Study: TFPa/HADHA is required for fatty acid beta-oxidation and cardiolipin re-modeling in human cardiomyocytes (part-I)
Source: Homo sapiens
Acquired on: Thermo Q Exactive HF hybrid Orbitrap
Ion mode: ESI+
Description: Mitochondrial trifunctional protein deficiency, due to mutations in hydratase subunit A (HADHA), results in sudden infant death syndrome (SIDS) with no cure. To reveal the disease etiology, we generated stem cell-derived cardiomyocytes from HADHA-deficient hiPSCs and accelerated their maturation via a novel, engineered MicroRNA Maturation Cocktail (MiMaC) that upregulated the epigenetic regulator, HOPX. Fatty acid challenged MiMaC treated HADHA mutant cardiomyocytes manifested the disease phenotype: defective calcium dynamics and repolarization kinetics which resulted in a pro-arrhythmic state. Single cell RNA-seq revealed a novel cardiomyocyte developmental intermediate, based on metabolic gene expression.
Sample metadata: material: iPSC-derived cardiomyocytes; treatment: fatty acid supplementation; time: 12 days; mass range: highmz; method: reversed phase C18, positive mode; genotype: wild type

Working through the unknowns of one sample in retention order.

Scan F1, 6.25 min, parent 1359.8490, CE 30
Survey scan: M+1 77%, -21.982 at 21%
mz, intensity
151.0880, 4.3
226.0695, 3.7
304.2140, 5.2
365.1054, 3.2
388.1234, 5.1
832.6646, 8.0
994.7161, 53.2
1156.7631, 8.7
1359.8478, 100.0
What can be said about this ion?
Tentatively CCCCCCCCC=CCCCCCCCCCCCCCC(=O)NC(COC1OC(CO)C(OC2OC(CO)C(O)C(OC3OC(CO)C(O)C(OC4OC(CO)C(O)C(O)C4O)C3NC(C)=O)C2O)C(O)C1O)C(O)C=CCCCCCCCCCCCCC or a related isomer (C68H124N2O23, [M+Na]+). (p = 0.51).
Peak assignments: m/z 226.0695 C8H13NNaO5+; m/z 388.1234 C16H22NO10+; m/z 1359.8478 precursor

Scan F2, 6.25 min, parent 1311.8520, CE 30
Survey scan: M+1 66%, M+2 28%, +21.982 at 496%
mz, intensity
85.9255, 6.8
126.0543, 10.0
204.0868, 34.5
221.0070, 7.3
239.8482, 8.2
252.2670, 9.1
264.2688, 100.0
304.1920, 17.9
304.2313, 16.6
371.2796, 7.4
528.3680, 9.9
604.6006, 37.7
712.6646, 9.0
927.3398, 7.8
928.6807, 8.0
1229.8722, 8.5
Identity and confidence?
C66H123N2O23+; most likely C66H122N2O23 as [M+H]+. No structure assigned. (p = 0.79).
Peak assignments: m/z 126.0543 C6H8NO2+; m/z 204.0868 C8H14NO5+; m/z 264.2688 C18H34N+; m/z 304.1920 C18H26NO3+; m/z 371.2796 C21H39O5+
Structure candidates for C66H122N2O23 [M+H]+, most likely first: Gb4Cer d18:1/22:0, CCCCCCCCCCCCCC=CC(O)C(COC1OC(CO)C(OC2OC(CO)C(OC3OC(CO)C(O)C(OC4OC(CO)C(O)C(O)C4NC(C)=O)C3O)C(O)C2O)C(O)C1O)NC(=O)CCCCCCCCCCCCCCCCCCCCC: 0.30; GA1 d18:1/22:0, CCCCCCCCCCCCCC=CC(O)C(COC1OC(CO)C(OC2OC(CO)C(OC3OC(CO)C(O)C(OC4OC(CO)C(O)C(O)C4O)C3NC(C)=O)C(O)C2O)C(O)C1O)NC(=O)CCCCCCCCCCCCCCCCCCCCC: 0.09; iGb4Cer d18:1/22:0, CCCCCCCCCCCCCC=CC(O)C(COC1OC(CO)C(OC2OC(CO)C(O)C(OC3OC(CO)C(O)C(OC4OC(CO)C(O)C(O)C4NC(C)=O)C3O)C2O)C(O)C1O)NC(=O)CCCCCCCCCCCCCCCCCCCCC: 0.05; CCCCCCCCCCCCCC=CC(O)C(COC1OC(CO)C(OC2OC(COC3OC(CO)C(O)C(O)C3NC(C)=O)C(O)C(OC3OC(CO)C(O)C(O)C3O)C2O)C(O)C1O)NC(=O)CCCCCCCCCCCCCCCCCCCCC: 0.04; iGb4Cer d18:0/22:1, CCCCCCCCC=CCCCCCCCCCCCC(=O)NC(COC1OC(CO)C(OC2OC(CO)C(O)C(OC3OC(CO)C(O)C(OC4OC(CO)C(O)C(O)C4NC(C)=O)C3O)C2O)C(O)C1O)C(O)CCCCCCCCCCCCCCC: 0.03; something else: 0.49

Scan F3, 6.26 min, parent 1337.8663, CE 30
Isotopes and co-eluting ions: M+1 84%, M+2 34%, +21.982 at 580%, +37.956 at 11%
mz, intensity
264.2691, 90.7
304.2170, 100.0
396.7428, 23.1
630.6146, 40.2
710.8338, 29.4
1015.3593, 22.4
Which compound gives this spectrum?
Tentative composition C68H125N2O23+. (p = 0.55).
Peak assignments: m/z 264.2691 C18H34N+; m/z 304.2170 C23H28+•
Structure candidates for C68H124N2O23 [M+H]+, most likely first: Gb4Cer d18:1/24:1, CCCCCCCCC=CCCCCCCCCCCCCCC(=O)NC(COC1OC(CO)C(OC2OC(CO)C(OC3OC(CO)C(O)C(OC4OC(CO)C(O)C(O)C4NC(C)=O)C3O)C(O)C2O)C(O)C1O)C(O)C=CCCCCCCCCCCCCC: 0.30; something else: 0.70

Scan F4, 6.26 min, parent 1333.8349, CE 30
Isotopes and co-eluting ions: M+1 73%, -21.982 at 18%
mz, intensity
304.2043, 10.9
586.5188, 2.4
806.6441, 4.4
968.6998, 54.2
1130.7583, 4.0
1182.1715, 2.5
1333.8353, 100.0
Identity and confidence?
Tentatively CCCCCCCCCCCCCC=CC(O)C(COC1OC(CO)C(OC2OC(CO)C(O)C(OC3OC(CO)C(O)C(OC4OC(CO)C(O)C(O)C4O)C3NC(C)=O)C2O)C(O)C1O)NC(=O)CCCCCCCCCCCCCCCCCCCCC or a related isomer (C66H122N2O23, [M+Na]+). (p = 0.51).
Peak assignments: m/z 304.2043 C20H27NNa+; m/z 1333.8353 precursor

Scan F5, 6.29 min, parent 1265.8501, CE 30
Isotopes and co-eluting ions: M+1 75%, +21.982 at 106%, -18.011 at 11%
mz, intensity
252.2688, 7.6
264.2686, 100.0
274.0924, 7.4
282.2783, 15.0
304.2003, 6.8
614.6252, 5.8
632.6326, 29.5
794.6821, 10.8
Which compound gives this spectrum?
Tentatively GM3 d18:1/24:0, CCCCCCCCCCCCCC=CC(O)C(COC1OC(CO)C(OC2OC(CO)C(O)C(OC3(C(=O)O)CC(O)C(NC(C)=O)C(C(O)C(O)CO)O3)C2O)C(O)C1O)NC(=O)CCCCCCCCCCCCCCCCCCCCCCC or a related isomer (C65H120N2O21, [M+H]+). (p = 0.64).
Peak assignments: m/z 252.2688 C17H34N+; m/z 264.2686 C18H34N+; m/z 274.0924 C11H16NO7+; m/z 282.2783 C18H36NO+
Structure candidates for C65H120N2O21 [M+H]+, most likely first: GM3 d18:1/24:0, CCCCCCCCCCCCCC=CC(O)C(COC1OC(CO)C(OC2OC(CO)C(O)C(OC3(C(=O)O)CC(O)C(NC(C)=O)C(C(O)C(O)CO)O3)C2O)C(O)C1O)NC(=O)CCCCCCCCCCCCCCCCCCCCCCC: 0.64; something else: 0.36

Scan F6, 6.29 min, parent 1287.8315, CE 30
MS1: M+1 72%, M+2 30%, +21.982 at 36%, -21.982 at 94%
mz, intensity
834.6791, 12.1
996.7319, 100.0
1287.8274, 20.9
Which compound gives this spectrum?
Tentatively GM3 d20:1/22:0, CCCCCCCCCCCCCCCC=CC(O)C(COC1OC(CO)C(OC2OC(CO)C(O)C(OC3(C(=O)O)CC(O)C(NC(C)=O)C(C(O)C(O)CO)O3)C2O)C(O)C1O)NC(=O)CCCCCCCCCCCCCCCCCCCCC or a related isomer (C65H120N2O21, [M+Na]+). (p = 0.51).
Structure candidates for C65H120N2O21 [M+Na]+, most likely first: GM3 d18:1/24:0, CCCCCCCCCCCCCC=CC(O)C(COC1OC(CO)C(OC2OC(CO)C(O)C(OC3(C(=O)O)CC(O)C(NC(C)=O)C(C(O)C(O)CO)O3)C2O)C(O)C1O)NC(=O)CCCCCCCCCCCCCCCCCCCCCCC: 0.14; CCCCCCCCCCCCCCCCCCCCCC=CC(O)C(COC1OC(CO)C(OC2OC(CO)C(O)C(OC3(C(=O)O)CC(O)C(NC(C)=O)C(C(O)C(O)CO)O3)C2O)C(O)C1O)NC(=O)CCCCCCCCCCCCCCC: 0.05; CCCCCCCCCCCCCCCCCCCC=CC(O)C(COC1OC(CO)C(OC2OC(CO)C(O)C(OC3(C(=O)O)CC(O)C(NC(C)=O)C(C(O)C(O)CO)O3)C2O)C(O)C1O)NC(=O)CCCCCCCCCCCCCCCCC: 0.04; GM3 d20:1/22:0, CCCCCCCCCCCCCCCC=CC(O)C(COC1OC(CO)C(OC2OC(CO)C(O)C(OC3(C(=O)O)CC(O)C(NC(C)=O)C(C(O)C(O)CO)O3)C2O)C(O)C1O)NC(=O)CCCCCCCCCCCCCCCCCCCCC: 0.03; something else: 0.74

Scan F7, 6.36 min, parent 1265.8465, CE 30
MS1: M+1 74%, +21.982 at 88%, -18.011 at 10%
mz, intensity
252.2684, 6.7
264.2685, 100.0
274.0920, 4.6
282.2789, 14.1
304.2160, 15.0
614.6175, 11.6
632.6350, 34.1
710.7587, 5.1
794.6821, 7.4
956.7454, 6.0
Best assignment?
Tentatively GM3 d18:1/24:0, CCCCCCCCCCCCCC=CC(O)C(COC1OC(CO)C(OC2OC(CO)C(O)C(OC3(C(=O)O)CC(O)C(NC(C)=O)C(C(O)C(O)CO)O3)C2O)C(O)C1O)NC(=O)CCCCCCCCCCCCCCCCCCCCCCC or a related isomer (C65H120N2O21, [M+H]+). (p = 0.63).
Peak assignments: m/z 252.2684 C17H34N+; m/z 264.2685 C18H34N+; m/z 274.0920 C11H16NO7+; m/z 282.2789 C18H36NO+
Structure candidates for C65H120N2O21 [M+H]+, most likely first: GM3 d18:1/24:0, CCCCCCCCCCCCCC=CC(O)C(COC1OC(CO)C(OC2OC(CO)C(O)C(OC3(C(=O)O)CC(O)C(NC(C)=O)C(C(O)C(O)CO)O3)C2O)C(O)C1O)NC(=O)CCCCCCCCCCCCCCCCCCCCCCC: 0.63; something else: 0.37

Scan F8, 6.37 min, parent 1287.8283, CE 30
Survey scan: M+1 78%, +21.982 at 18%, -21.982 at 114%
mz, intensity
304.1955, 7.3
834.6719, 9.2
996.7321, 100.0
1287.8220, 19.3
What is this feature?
Tentatively GM3 d20:1/22:0, CCCCCCCCCCCCCCCC=CC(O)C(COC1OC(CO)C(OC2OC(CO)C(O)C(OC3(C(=O)O)CC(O)C(NC(C)=O)C(C(O)C(O)CO)O3)C2O)C(O)C1O)NC(=O)CCCCCCCCCCCCCCCCCCCCC or a related isomer (C65H120N2O21, [M+Na]+). (p = 0.51).
Structure candidates for C65H120N2O21 [M+Na]+, most likely first: GM3 d18:1/24:0, CCCCCCCCCCCCCC=CC(O)C(COC1OC(CO)C(OC2OC(CO)C(O)C(OC3(C(=O)O)CC(O)C(NC(C)=O)C(C(O)C(O)CO)O3)C2O)C(O)C1O)NC(=O)CCCCCCCCCCCCCCCCCCCCCCC: 0.14; CCCCCCCCCCCCCCCCCCCCCC=CC(O)C(COC1OC(CO)C(OC2OC(CO)C(O)C(OC3(C(=O)O)CC(O)C(NC(C)=O)C(C(O)C(O)CO)O3)C2O)C(O)C1O)NC(=O)CCCCCCCCCCCCCCC: 0.05; CCCCCCCCCCCCCCCCCCCC=CC(O)C(COC1OC(CO)C(OC2OC(CO)C(O)C(OC3(C(=O)O)CC(O)C(NC(C)=O)C(C(O)C(O)CO)O3)C2O)C(O)C1O)NC(=O)CCCCCCCCCCCCCCCCC: 0.04; GM3 d20:1/22:0, CCCCCCCCCCCCCCCC=CC(O)C(COC1OC(CO)C(OC2OC(CO)C(O)C(OC3(C(=O)O)CC(O)C(NC(C)=O)C(C(O)C(O)CO)O3)C2O)C(O)C1O)NC(=O)CCCCCCCCCCCCCCCCCCCCC: 0.03; something else: 0.74

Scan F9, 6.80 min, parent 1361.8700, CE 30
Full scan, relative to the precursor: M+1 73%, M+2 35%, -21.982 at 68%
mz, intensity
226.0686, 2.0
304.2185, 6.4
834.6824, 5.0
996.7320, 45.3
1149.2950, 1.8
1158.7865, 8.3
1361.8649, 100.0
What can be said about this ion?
C68H126N2NaO23+; most likely C68H126N2O23 as [M+Na]+. No structure assigned. (p = 0.84).
Peak assignments: m/z 226.0686 C8H13NNaO5+; m/z 304.2185 C23H28+•; m/z 1361.8649 precursor
Structure candidates for C68H126N2O23 [M+Na]+, most likely first: iGb4Cer d18:1/24:0, CCCCCCCCCCCCCC=CC(O)C(COC1OC(CO)C(OC2OC(CO)C(O)C(OC3OC(CO)C(O)C(OC4OC(CO)C(O)C(O)C4NC(C)=O)C3O)C2O)C(O)C1O)NC(=O)CCCCCCCCCCCCCCCCCCCCCCC: 0.05; Gb4Cer d18:1/24:0, CCCCCCCCCCCCCC=CC(O)C(COC1OC(CO)C(OC2OC(CO)C(OC3OC(CO)C(O)C(OC4OC(CO)C(O)C(O)C4NC(C)=O)C3O)C(O)C2O)C(O)C1O)NC(=O)CCCCCCCCCCCCCCCCCCCCCCC: 0.05; something else: 0.90

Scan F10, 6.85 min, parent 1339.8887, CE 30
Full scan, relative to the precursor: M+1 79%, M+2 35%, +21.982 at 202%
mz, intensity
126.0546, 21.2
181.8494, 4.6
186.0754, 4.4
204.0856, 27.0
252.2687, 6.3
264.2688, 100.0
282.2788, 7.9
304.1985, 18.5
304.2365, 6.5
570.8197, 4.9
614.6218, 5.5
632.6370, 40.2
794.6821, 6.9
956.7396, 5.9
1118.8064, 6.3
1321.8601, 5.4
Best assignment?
Tentatively GA1 d18:1/24:0, CCCCCCCCCCCCCC=CC(O)C(COC1OC(CO)C(OC2OC(CO)C(OC3OC(CO)C(O)C(OC4OC(CO)C(O)C(O)C4O)C3NC(C)=O)C(O)C2O)C(O)C1O)NC(=O)CCCCCCCCCCCCCCCCCCCCCCC or a related isomer (C68H126N2O23, [M+H]+). (p = 0.52).
Peak assignments: m/z 126.0546 C6H8NO2+; m/z 186.0754 C8H12NO4+; m/z 252.2687 C17H34N+; m/z 264.2688 C18H34N+; m/z 282.2788 C18H36NO+; m/z 956.7396 C54H102NO12+
Structure candidates for C68H126N2O23 [M+H]+, most likely first: Gb4Cer d18:1/24:0, CCCCCCCCCCCCCC=CC(O)C(COC1OC(CO)C(OC2OC(CO)C(OC3OC(CO)C(O)C(OC4OC(CO)C(O)C(O)C4NC(C)=O)C3O)C(O)C2O)C(O)C1O)NC(=O)CCCCCCCCCCCCCCCCCCCCCCC: 0.09; GA1 d18:1/24:0, CCCCCCCCCCCCCC=CC(O)C(COC1OC(CO)C(OC2OC(CO)C(OC3OC(CO)C(O)C(OC4OC(CO)C(O)C(O)C4O)C3NC(C)=O)C(O)C2O)C(O)C1O)NC(=O)CCCCCCCCCCCCCCCCCCCCCCC: 0.03; something else: 0.88

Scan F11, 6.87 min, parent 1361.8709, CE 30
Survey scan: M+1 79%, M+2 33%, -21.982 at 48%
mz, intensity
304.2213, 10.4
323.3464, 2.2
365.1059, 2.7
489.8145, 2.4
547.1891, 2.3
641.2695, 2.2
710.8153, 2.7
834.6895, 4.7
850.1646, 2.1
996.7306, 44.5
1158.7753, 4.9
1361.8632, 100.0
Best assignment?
Tentative composition C68H126N2NaO23+. Another ion of the same compound would help confirm this. (p = 0.61).
Peak assignments: m/z 1158.7753 C58H112NO21+; m/z 1361.8632 precursor

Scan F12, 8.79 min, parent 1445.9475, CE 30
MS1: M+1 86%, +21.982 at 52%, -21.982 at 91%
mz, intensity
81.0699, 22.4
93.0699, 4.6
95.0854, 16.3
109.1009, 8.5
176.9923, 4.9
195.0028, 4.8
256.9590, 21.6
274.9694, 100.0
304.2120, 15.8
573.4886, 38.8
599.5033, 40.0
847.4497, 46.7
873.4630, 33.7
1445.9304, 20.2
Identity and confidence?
C79H140NaO17P2+; most likely C79H140O17P2 as [M+Na]+. No structure assigned.

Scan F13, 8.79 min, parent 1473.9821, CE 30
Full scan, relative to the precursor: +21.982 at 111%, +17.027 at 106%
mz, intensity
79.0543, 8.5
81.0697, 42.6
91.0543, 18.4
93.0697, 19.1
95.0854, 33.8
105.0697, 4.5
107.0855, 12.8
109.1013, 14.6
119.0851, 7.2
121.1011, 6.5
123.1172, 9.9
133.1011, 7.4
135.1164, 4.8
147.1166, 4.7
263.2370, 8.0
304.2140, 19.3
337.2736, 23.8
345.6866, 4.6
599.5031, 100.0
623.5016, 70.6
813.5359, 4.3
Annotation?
The ion is C83H143O17P2+.

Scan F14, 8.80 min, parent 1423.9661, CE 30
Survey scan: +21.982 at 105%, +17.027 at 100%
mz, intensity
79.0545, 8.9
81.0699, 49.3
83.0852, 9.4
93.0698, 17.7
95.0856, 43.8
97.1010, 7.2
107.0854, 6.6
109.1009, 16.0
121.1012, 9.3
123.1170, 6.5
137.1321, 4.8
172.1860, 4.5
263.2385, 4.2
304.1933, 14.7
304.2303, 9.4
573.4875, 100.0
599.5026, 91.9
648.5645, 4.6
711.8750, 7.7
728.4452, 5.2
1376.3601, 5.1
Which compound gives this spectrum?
The ion is C79H141O17P2+. Some main peaks are unassigned, so the spectrum may be mixed.

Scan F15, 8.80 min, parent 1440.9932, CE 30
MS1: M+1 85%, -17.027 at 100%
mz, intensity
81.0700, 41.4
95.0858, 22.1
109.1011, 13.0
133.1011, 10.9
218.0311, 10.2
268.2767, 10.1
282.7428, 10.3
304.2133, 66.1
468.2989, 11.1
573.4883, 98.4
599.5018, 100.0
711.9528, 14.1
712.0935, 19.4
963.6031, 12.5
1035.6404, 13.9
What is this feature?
Tentative composition C79H144NO17P2+. Some main peaks are unassigned, so the spectrum may be mixed.

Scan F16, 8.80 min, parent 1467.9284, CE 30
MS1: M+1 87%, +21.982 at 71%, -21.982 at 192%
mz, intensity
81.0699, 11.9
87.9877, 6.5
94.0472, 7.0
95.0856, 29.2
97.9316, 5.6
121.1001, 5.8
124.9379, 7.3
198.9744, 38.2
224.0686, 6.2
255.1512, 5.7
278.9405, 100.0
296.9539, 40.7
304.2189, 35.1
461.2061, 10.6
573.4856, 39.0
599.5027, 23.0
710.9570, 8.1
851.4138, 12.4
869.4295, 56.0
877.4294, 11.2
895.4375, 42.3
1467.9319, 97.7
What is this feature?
Low-mass fragments fit 95.0856 C7H11+, 81.0699 C6H9+. Formula: undetermined. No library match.

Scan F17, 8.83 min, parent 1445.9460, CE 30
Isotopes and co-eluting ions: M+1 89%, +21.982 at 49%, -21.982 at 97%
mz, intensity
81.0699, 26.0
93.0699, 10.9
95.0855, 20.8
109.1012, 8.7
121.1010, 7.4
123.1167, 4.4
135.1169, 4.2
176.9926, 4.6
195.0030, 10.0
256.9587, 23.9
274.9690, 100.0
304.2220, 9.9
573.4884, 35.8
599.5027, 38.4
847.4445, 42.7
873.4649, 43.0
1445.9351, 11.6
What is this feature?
C79H140NaO17P2+; most likely C79H140O17P2 as [M+Na]+. No structure assigned. (p = 0.70).
Peak assignments: m/z 81.0699 C6H9+; m/z 93.0699 C7H9+; m/z 95.0855 C7H11+; m/z 109.1012 C8H13+; m/z 121.1010 C9H13+; m/z 123.1167 C9H15+; m/z 135.1169 C10H15+; m/z 176.9926 C3H7NaO5P+; m/z 195.0030 C3H9NaO6P+; m/z 256.9587 C3H8NaO8P2+; m/z 274.9690 C3H10NaO9P2+; m/z 1445.9351 precursor

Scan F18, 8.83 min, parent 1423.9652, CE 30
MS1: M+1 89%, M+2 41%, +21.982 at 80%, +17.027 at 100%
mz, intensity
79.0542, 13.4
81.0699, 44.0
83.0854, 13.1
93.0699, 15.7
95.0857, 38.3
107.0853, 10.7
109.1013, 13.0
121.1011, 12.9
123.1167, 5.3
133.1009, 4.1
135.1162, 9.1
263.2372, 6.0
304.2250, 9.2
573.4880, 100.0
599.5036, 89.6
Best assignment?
The ion is C79H141O17P2+. Some main peaks are unassigned, so the spectrum may be mixed.

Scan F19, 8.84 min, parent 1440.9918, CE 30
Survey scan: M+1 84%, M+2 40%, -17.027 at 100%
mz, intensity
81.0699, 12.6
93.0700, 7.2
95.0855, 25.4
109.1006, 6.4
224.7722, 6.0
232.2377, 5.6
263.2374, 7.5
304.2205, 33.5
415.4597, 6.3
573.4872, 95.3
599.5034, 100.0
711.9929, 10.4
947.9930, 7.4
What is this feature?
Tentative composition C79H144NO17P2+. Some main peaks are unassigned, so the spectrum may be mixed.
